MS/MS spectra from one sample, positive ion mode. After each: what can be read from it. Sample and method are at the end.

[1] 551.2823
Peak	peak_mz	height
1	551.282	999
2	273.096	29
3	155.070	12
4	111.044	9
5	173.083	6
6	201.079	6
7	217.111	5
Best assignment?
Ion C24H48KO11+, likely [M+K]+ of C24H48O11; structure open. Another ion of the same compound would help confirm this. tR 3.9 min.
Fragment ions: 111.044 C6H7O2+; 273.096 C12H17O7+; 551.282 C24H48KO11+ precursor

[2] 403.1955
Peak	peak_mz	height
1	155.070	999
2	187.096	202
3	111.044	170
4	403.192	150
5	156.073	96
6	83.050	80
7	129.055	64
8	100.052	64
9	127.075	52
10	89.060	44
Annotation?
Tentative composition C19H31O9+. Another ion of the same compound would help confirm this. tR 3.9 min.
Fragment ions: 83.050 C5H7O+; 89.060 C4H9O2+; 111.044 C6H7O2+; 127.075 C7H11O2+; 129.055 C6H9O3+; 187.096 C9H15O4+

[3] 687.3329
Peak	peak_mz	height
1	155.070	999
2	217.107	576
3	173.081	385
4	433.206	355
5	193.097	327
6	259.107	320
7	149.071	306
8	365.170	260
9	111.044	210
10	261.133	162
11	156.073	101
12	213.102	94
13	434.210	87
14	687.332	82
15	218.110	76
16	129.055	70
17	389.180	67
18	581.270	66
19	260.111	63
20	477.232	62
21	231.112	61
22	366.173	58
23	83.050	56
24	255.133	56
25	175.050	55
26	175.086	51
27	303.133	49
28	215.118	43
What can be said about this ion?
Tentative composition C32H51N2O14+. tR 3.9 min.
Fragment ions: 83.050 C5H7O+; 111.044 C6H7O2+; 129.055 C6H9O3+; 149.071 C8H9N2O+; 175.050 C9H7N2O2+; 193.097 C10H13N2O2+; 213.102 C13H13N2O+; 215.118 C13H15N2O+; 217.107 C10H17O5+; 231.112 C13H15N2O2+; 255.133 C12H19N2O4+; 259.107 C14H15N2O3+; 261.133 C12H21O6+; 303.133 C16H19N2O4+; 365.170 C18H25N2O6+; 581.270 C28H41N2O11+; 687.332 C32H51N2O14+ precursor

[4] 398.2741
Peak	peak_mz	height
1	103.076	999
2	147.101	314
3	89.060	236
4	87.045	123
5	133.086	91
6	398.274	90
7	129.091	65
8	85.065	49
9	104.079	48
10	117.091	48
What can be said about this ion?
Tentatively C=CCOCCOCCOCCOCCOCCOCCOCCOC (C18H36O8, [M+NH4]+). Class: Organooxygen compounds. tR 3.9 min.
Fragment ions: 85.065 C5H9O+; 87.045 C4H7O2+; 89.060 C4H9O2+; 103.076 C5H11O2+; 117.091 C6H13O2+; 129.091 C7H13O2+; 147.101 C7H15O3+; 398.274 C18H40NO8+ precursor
Possible structures for C18H36O8 [M+NH4]+ (probability): C=CCOCCOCCOCCOCCOCCOCCOCCOC (0.68); not listed (0.32)

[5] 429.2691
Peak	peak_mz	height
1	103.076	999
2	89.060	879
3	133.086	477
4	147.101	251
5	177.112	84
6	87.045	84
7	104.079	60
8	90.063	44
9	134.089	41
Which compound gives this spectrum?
Likely nonaethylene glycol monomethyl ether, COCCOCCOCCOCCOCCOCCOCCOCCOCCO (C19H40O10, [M+H]+). Class: Organooxygen compounds. tR 3.9 min.
Fragment ions: 87.045 C4H7O2+; 89.060 C4H9O2+; 103.076 C5H11O2+ from *CCOCCOC; 147.101 C7H15O3+ from *CCOCCOCCOC; 177.112 C8H17O4+
Possible structures for C19H40O10 [M+H]+ (probability): nonaethylene glycol monomethyl ether, COCCOCCOCCOCCOCCOCCOCCOCCOCCO (0.76); not listed (0.24)

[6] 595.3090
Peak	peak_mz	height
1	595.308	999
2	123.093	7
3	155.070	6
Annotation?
The ion is C26H52KO12+. Another ion of the same compound would help confirm this. tR 3.9 min.

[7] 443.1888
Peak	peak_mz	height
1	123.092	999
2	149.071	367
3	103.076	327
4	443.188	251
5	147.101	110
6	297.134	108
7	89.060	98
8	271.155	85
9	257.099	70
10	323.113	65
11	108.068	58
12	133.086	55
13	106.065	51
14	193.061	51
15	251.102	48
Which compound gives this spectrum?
The ion is C19H32NaO10+. Another ion of the same compound would help confirm this. Much of the strong signal is not assigned to this ion. tR 3.9 min.

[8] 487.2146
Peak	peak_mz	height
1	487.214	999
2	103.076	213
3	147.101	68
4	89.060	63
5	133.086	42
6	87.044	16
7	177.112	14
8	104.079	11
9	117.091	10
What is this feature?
Ion C21H36NaO11+, likely [M+Na]+ of C21H36O11; structure open. Another ion of the same compound would help confirm this. tR 3.9 min.
Fragment ions: 87.044 C4H7O2+; 89.060 C4H9O2+; 103.076 C5H11O2+; 117.091 C6H13O2+; 147.101 C7H15O3+; 177.112 C8H17O4+; 487.214 C21H36NaO11+ precursor

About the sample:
Organism or sample type: Homo sapiens
Instrument: Q Exactive
Preparation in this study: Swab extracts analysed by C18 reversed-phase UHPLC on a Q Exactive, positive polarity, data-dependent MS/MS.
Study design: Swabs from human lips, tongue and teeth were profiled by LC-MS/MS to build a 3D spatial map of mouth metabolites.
Method: C18 RP-UHPLC, Q Exactive, positive mode
Material: mouth swab
Title: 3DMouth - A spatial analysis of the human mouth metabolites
Tags: Human, Swab, Mouth, Teeth
